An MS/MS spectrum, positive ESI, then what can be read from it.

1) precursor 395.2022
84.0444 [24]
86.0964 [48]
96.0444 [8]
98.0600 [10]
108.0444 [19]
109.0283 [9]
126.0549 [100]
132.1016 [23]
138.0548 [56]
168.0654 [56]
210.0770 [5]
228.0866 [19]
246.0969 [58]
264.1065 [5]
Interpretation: Fragments with one fitting formula: 86.0964 C5H12N+, 84.0444 C4H6NO+. Often a marker: 86.0964 (leucine or isoleucine immonium), 84.0444 (glutamate or glutamine fragment); isomers are possible. No formula scored well. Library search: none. Retention 67 s.

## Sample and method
Organism or sample type: Mus musculus
Mass spectrometer: Q Exactive
Study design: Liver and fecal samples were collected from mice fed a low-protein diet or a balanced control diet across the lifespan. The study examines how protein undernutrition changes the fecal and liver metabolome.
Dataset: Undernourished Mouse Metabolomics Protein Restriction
